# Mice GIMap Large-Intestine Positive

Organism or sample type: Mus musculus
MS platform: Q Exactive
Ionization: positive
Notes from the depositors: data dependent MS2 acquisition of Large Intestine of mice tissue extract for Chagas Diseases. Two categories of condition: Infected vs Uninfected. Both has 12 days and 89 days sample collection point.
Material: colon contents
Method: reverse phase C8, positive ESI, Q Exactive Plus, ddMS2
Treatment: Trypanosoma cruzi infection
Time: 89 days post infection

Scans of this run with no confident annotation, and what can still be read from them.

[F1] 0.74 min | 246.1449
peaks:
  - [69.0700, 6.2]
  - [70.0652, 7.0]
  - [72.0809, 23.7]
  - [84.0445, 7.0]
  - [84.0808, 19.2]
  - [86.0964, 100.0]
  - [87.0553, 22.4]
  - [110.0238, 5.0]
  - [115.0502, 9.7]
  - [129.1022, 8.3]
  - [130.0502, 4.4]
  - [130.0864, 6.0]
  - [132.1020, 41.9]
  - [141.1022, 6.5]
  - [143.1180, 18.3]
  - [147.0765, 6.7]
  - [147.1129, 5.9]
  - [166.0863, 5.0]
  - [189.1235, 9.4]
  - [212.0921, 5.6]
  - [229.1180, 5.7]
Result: Tentatively Gly-Gly-Leu, CC(C)CC(NC(=O)CNC(=O)CN)C(=O)O or a related isomer (C10H19N3O4, [M+H]+). Class: Carboxylic acids and derivatives.
Assigned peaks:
  69.0700: C5H9+ (C5H11N3O4 lost)
  70.0652: C4H8N+ (C6H12N2O4 lost)
  72.0809: C4H10N+ (C6H10N2O4 lost)
  84.0445: C4H6NO+ (C6H14N2O3 lost)
  84.0808: C5H10N+ (C5H10N2O4 lost)
  86.0964: C5H12N+ (C5H8N2O4 lost)
  87.0553: C3H7N2O+ (C7H13NO3 lost)
  110.0238: C5H4NO2+ (C5H16N2O2 lost)
  115.0502: C4H7N2O2+ (C6H13NO2 lost)
  129.1022: C6H13N2O+ (C4H7NO3 lost)
  130.0502: C5H8NO3+ (C5H12N2O lost)
  130.0864: C6H12NO2+ (C4H8N2O2 lost)
  132.1020: C6H14NO2+ (C4H6N2O2 lost)
  141.1022: C7H13N2O+ (C3H7NO3 lost)
  143.1180: C7H15N2O+ (C3H5NO3 lost)
  147.0765: C5H11N2O3+ (C5H9NO lost)
  147.1129: C6H15N2O2+ (C4H5NO2 lost)
  166.0863: C9H12NO2+ (CH8N2O2 lost)
  189.1235: C8H17N2O3+ (C2H3NO lost)
  229.1180: C10H17N2O4+ (NH3 lost)
Structure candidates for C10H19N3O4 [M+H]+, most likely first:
  Gly-Gly-Leu, CC(C)CC(NC(=O)CNC(=O)CN)C(=O)O 0.55
  Gly-Gly-Ile, CCC(C)C(NC(=O)CNC(=O)CN)C(=O)O 0.04
  something else 0.41

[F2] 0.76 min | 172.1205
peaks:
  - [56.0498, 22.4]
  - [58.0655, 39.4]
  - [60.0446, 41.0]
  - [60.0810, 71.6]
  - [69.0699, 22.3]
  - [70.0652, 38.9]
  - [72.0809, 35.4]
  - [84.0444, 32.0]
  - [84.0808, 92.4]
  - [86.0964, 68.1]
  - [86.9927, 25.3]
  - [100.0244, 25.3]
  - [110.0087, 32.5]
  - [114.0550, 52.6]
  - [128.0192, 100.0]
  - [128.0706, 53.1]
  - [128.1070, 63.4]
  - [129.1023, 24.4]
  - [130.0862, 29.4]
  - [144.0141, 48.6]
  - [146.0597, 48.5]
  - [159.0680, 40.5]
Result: Small ions: 130.0862 C6H12NO2+, 129.1023 C6H13N2O+, 128.1070 C7H14NO+, 128.0706 C6H10NO2+, 114.0550 C5H8NO2+.

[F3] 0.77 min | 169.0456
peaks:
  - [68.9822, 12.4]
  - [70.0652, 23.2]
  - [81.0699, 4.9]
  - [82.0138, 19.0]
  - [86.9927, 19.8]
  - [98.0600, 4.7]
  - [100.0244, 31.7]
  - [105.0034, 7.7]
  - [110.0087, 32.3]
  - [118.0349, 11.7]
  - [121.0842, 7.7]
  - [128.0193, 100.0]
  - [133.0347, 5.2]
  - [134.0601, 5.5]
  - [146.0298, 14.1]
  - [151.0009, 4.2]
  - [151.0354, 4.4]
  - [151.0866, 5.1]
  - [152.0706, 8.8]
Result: Unknown.
